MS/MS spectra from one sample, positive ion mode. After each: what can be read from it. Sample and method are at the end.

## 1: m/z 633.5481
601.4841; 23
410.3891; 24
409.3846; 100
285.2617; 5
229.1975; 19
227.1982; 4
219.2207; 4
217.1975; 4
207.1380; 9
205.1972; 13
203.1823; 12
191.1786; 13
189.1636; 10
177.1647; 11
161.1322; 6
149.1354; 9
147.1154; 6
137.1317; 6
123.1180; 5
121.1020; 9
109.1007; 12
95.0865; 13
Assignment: Small ions: 121.1020 C9H13+, 95.0865 C7H11+. tR 1112 s.

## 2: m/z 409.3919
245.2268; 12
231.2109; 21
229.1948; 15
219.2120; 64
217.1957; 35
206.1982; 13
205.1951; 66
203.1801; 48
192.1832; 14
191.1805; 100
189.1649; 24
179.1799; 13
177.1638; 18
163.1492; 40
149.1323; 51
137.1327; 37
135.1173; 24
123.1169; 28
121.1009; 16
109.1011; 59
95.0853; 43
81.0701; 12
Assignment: Small ions: 163.1492 C12H19+, 137.1327 C10H17+, 135.1173 C10H15+. tR 1117 s.

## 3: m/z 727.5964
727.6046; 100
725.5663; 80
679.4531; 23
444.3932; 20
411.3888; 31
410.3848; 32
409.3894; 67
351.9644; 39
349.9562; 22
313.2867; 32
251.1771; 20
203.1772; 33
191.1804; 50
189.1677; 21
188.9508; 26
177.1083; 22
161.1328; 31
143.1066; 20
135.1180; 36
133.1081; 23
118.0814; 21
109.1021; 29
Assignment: Small ions: 135.1180 C10H15+, 109.1021 C8H13+. tR 1120 s.

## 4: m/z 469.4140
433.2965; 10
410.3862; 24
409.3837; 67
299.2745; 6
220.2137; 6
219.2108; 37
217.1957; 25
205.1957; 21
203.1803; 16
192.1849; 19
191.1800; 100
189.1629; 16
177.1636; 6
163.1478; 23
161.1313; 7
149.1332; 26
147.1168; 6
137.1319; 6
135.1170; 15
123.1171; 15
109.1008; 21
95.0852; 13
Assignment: Small ions: 123.1171 C9H15+. tR 1130 s.

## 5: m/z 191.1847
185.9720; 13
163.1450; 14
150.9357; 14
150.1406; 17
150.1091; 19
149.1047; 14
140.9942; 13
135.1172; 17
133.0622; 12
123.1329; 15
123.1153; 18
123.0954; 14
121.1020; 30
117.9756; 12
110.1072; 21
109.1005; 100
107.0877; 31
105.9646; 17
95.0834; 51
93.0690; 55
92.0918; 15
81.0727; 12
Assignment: No annotation. tR 1130 s.

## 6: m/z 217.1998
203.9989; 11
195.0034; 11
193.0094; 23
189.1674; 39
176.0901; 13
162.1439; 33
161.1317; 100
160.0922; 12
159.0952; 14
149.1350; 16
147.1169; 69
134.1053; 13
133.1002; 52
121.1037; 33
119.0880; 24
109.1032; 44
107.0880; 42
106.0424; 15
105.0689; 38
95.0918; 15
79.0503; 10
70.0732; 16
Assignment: Neutral losses: C2H4 to 189.1674. tR 1137 s.

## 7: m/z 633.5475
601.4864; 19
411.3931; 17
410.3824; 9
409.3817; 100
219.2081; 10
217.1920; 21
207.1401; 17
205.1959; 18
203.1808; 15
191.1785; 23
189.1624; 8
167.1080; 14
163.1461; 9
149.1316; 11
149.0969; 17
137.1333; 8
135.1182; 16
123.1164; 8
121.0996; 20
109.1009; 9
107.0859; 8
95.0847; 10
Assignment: Tentative composition C40H73O5+. A better scan would help confirm this. tR 1140 s.
Peak assignments: 95.0847 C7H11+; 107.0859 C8H11+; 109.1009 C8H13+; 121.0996 C9H13+; 123.1164 C9H15+; 135.1182 C10H15+; 137.1333 C10H17+; 149.0969 C10H13O+; 163.1461 C12H19+; 167.1080 C10H15O2+; 189.1624 C14H21+; 191.1785 C14H23+; 203.1808 C15H23+; 205.1959 C15H25+; 219.2081 C16H27+; 411.3931 C30H51+

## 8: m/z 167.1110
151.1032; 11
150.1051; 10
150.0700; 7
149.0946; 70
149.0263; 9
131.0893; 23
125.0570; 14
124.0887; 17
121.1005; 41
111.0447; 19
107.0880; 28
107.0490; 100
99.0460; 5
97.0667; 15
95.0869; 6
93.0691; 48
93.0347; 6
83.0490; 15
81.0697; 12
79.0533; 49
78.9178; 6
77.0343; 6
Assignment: Neutral losses: 2 H2O to 131.0893. tR 1140 s.

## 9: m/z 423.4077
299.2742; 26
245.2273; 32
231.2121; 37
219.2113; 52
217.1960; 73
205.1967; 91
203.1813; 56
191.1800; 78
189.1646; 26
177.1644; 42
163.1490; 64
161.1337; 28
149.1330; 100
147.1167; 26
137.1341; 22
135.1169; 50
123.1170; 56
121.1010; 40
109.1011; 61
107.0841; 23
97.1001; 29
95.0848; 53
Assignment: Tentative formulas, best first: C25H51N4O+ (score 0.12, explains 92%). Small ions: 163.1490 C12H19+, 97.1001 C7H13+. tR 1146 s.

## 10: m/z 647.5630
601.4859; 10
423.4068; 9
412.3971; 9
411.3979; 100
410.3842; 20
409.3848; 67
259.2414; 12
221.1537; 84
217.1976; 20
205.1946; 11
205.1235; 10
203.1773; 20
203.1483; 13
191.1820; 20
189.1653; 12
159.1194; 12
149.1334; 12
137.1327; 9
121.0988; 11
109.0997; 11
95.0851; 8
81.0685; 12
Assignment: Small ions: 137.1327 C10H17+. tR 1147 s.

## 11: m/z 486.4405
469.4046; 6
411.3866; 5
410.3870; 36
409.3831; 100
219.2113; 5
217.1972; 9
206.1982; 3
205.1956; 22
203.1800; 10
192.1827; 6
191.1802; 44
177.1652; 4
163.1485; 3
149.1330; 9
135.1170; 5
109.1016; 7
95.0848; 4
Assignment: Tentative formulas, best first: C31H56N3O+ (score 0.19, explains 91%). Small ions: 109.1016 C8H13+. tR 1151 s.

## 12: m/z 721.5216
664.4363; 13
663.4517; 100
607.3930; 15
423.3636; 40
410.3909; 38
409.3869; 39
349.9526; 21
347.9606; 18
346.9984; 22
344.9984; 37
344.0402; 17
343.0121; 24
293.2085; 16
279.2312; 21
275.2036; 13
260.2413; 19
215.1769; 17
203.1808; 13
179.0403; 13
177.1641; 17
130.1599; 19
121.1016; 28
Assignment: Small ions: 130.1599 C8H20N+, 121.1016 C9H13+. tR 1161 s.

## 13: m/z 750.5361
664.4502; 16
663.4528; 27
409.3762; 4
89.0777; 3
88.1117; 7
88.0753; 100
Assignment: Small ions: 88.1117 C5H14N+, 88.0753 C4H10NO+. tR 1164 s.

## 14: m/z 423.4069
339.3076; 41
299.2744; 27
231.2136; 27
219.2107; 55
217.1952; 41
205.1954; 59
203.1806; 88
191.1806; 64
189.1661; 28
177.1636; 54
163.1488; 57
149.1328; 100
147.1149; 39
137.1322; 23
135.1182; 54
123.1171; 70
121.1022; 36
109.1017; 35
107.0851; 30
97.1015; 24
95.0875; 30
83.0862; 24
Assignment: Tentative formulas, best first: C25H51N4O+ (score 0.14, explains 84%). Small ions: 163.1488 C12H19+, 135.1182 C10H15+, 123.1171 C9H15+, 121.1022 C9H13+, 109.1017 C8H13+, 97.1015 C7H13+, 83.0862 C6H11+. tR 1180 s.

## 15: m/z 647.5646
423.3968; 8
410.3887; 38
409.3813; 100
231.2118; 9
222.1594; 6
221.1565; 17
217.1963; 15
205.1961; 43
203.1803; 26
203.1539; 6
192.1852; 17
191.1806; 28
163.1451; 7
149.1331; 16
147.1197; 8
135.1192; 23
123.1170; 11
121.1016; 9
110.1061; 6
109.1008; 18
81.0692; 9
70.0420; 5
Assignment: Small ions: 121.1016 C9H13+. tR 1183 s.

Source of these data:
Organism: Euphorbia horrida
Mass spectrometer: Maxis II q-TOF
Preparation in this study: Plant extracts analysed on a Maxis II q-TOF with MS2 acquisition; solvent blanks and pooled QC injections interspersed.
Title: Various plant parts
Tags: Euphorbia, LC-MS
Accession: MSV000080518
